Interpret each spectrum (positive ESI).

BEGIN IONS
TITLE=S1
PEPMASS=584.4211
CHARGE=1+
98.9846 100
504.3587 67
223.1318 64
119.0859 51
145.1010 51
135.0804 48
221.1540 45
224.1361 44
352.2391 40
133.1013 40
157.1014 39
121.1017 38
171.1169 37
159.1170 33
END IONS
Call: Fragments with one fitting formula: 171.1169 C13H15+, 159.1170 C12H15+, 157.1014 C12H13+, 145.1010 C11H13+, 135.0804 C9H11O+, 133.1013 C10H13+, 121.1017 C9H13+, 119.0859 C9H11+. Formula: undetermined. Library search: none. RT = 473 s

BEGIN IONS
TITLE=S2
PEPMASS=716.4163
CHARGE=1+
135.0806 100 C9H11O+
191.1068 30 C12H15O2+
325.1801 30 C21H25O3+
265.1799 18 C16H25O3+
173.0963 16 C12H13O+
133.0649 11 C9H9O+
419.2214 10 C27H31O4+
475.2480 10 C30H35O5+
575.5028 6
549.3216 6 C34H45O6+
457.2375 6 C30H33O4+
147.0806 5 C10H11O+
327.1955 4 C21H27O3+
131.1069 4 C7H15O2+
END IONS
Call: [M+NH4]+ of C43H54O8; a weak lead is CCCCOCC(O)COc1ccc(C(C)(C)c2ccc(OCC(O)COc3ccc(C(C)(C)c4ccc(OCC5CO5)cc4)cc3)cc2)cc1 or something close to it. Likely class: Benzene and substituted derivatives. (p = 0.51). RT = 464 s.
Chance of each structure for C43H54O8 [M+NH4]+: 0.37 CCCCOCC(O)COc1ccc(C(C)(C)c2ccc(OCC(O)COc3ccc(C(C)(C)c4ccc(OCC5CO5)cc4)cc3)cc2)cc1 | 0.15 CC(C)COCC(O)COc1ccc(C(C)(C)c2ccc(OCC(O)COc3ccc(C(C)(C)c4ccc(OCC5CO5)cc4)cc3)cc2)cc1 | 0.48 something else

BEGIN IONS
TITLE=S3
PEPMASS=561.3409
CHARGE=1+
229.1201 100 C13H18NaO2+
429.2614 35 C24H38NaO5+
397.2345 28 C23H34NaO4+
261.1465 27 C14H22NaO3+
361.1986 24 C19H30NaO5+
395.2571 16 C24H36NaO3+
329.1723 13 C18H26NaO4+
529.3145 12 C29H46NaO7+ (CH4O lost)
289.1771 10 C16H26NaO3+
245.1147 9 C13H18NaO3+
379.2238 9
411.2519 8 C24H36NaO4+
203.1045 8 C11H16NaO2+
177.0887 8 C9H14NaO2+
END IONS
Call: Ion formula probably C30H50NaO8+. This ion alone may not settle the call. (p = 0.68). RT = 472 s

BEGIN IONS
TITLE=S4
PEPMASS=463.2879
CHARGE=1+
207.0990 100 C8H11N6O+
177.0884 47 C7H9N6+
253.1408 38
163.0728 27 C6H7N6+
283.1515 25 C10H23N2O7+
269.1358 21 C9H21N2O7+
239.1252 15 C9H15N6O2+
287.0551 15
315.1777 11 C12H23N6O4+
329.1932 4 C13H25N6O4+
301.1618 2
131.1069 2
369.2243 2
223.1302 2
END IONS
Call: Ion formula probably C19H39N6O7+. (p = 0.58). RT = 467 s

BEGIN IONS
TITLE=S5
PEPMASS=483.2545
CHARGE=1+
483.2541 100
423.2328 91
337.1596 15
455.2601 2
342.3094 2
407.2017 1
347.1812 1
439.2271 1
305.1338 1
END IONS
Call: Neutral losses: C2H4O2 to 423.2328. Tentative formulas, best first: C32H35O4+ 0.30. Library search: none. RT = 459 s

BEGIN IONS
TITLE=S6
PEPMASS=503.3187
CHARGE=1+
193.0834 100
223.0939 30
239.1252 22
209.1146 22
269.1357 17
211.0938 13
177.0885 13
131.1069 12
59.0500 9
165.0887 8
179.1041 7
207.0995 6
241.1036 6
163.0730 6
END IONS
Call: Fragments with one fitting formula: 131.1069 C7H15O2+. Formula: undetermined. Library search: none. RT = 477 s

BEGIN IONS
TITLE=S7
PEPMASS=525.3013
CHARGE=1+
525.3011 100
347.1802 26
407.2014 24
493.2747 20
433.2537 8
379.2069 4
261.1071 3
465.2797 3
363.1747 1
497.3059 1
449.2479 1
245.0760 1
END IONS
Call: Neutral losses: CH4O to 493.2747, C2H4O2 to 465.2797. Tentative formulas, best first: C35H41O4+ 0.50. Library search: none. RT = 477 s

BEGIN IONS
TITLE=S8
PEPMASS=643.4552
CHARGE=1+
643.4550 100 precursor
331.1881 21 C18H28NaO4+
135.0806 17 C9H11O+
325.1793 11
333.2038 9 C18H30NaO4+
387.2137 9 C21H32NaO5+
133.0647 5 C9H9O+
389.2298 4 C21H34NaO5+
173.0955 3 C12H13O+
595.3802 2
359.1866 2
313.2740 2 C19H37O3+
625.4457 2 C37H62NaO6+ (H2O lost)
147.0806 2 C10H11O+
END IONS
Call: Ion formula probably C37H64NaO7+. This scan alone may not settle the call. (p = 0.62). RT = 472 s

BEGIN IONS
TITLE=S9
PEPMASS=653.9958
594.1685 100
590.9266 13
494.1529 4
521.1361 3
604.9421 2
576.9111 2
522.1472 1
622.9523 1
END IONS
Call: Reads as inorganic or metal-containing ion. This scan alone may not settle the call. (p = 0.78). RT = 460 s

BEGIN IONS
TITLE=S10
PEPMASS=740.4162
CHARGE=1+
740.4156 100 precursor
135.0806 99 C9H11O+
265.1800 35 C16H25O3+
325.1800 25 C21H25O3+
232.1333 19 C14H18NO2+
173.0964 19 C12H13O+
516.2752 18 C32H38NO5+
599.5038 17
56.0503 12 C3H6N+
98.0605 9 C5H8NO+
419.2220 8 C27H31O4+
191.1068 8 C12H15O2+
161.0962 8 C11H13O+
131.1069 5 C7H15O2+
END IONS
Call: Ion formula probably C45H58NO8+. (p = 0.59). RT = 464 s

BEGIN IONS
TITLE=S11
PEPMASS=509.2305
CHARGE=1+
113.0002 100 CH6O4P+
191.1068 78 C12H15O2+
161.0963 19 C11H13O+
169.0626 12 C5H14O4P+
173.0962 10 C12H13O+
135.0806 7 C9H11O+
293.1527 3
303.0998 2
281.1542 1
169.0265 1
267.1374 1
END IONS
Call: Ion formula probably C26H38O8P+. (p = 0.57). RT = 466 s

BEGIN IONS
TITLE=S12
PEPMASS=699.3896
135.0806 100 C9H11O+
325.1799 71 C21H25O3+
133.0650 66 C9H9O+
173.0962 26 C12H13O+
457.2375 20 C30H33O4+
107.0496 14 C7H7O+
191.1067 12 C12H15O2+
327.1956 9 C21H27O3+
147.0805 9 C10H11O+
209.1171 9 C12H17O3+
105.0703 6 C8H9+
684.3616 6
285.1485 6 C18H21O3+
151.0755 5 C9H11O2+
END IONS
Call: [M+H]+ of C43H54O8; a weak lead is CCCCOCC(O)COc1ccc(C(C)(C)c2ccc(OCC(O)COc3ccc(C(C)(C)c4ccc(OCC5CO5)cc4)cc3)cc2)cc1 or something close to it. Likely class: Benzene and substituted derivatives. (p = 0.52). RT = 464 s.
Chance of each structure for C43H54O8 [M+H]+: 0.40 CCCCOCC(O)COc1ccc(C(C)(C)c2ccc(OCC(O)COc3ccc(C(C)(C)c4ccc(OCC5CO5)cc4)cc3)cc2)cc1 | 0.12 CC(C)COCC(O)COc1ccc(C(C)(C)c2ccc(OCC(O)COc3ccc(C(C)(C)c4ccc(OCC5CO5)cc4)cc3)cc2)cc1 | 0.48 something else

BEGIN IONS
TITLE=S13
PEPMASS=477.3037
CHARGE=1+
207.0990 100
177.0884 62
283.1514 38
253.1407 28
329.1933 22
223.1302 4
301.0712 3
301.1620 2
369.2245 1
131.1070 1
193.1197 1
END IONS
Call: Formula: undetermined. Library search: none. RT = 467 s

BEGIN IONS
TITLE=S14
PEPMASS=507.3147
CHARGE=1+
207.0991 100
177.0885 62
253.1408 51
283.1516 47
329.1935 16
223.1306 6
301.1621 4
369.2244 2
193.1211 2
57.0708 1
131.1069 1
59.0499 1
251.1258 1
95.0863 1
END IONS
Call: Formula: undetermined. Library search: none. RT = 470 s

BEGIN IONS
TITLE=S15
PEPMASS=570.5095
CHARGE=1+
552.4994 100 C34H66NO4+ (H2O lost)
60.0452 67 C2H6NO+
280.2636 58 C18H34NO+
262.2531 56 C18H32N+
298.2744 28 C18H36NO2+
534.4885 27 C34H64NO3+ (2 H2O lost)
263.2371 13 C18H31O+
272.2583 13 C16H34NO2+
245.2266 9 C18H29+
95.0861 7 C7H11+
570.5115 7 precursor
81.0705 6 C6H9+
119.0858 6 C9H11+
121.1019 5 C9H13+
END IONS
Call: C34H68NO5+; most likely C34H67NO5 as [M+H]+. No structure assigned. (p = 1.00). RT = 460 s

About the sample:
Organism: Monarda punctata
Mass spectrometer: Orbitrap Fusion
Material: leaf
Setting: botanical garden, adult live plants
Dataset: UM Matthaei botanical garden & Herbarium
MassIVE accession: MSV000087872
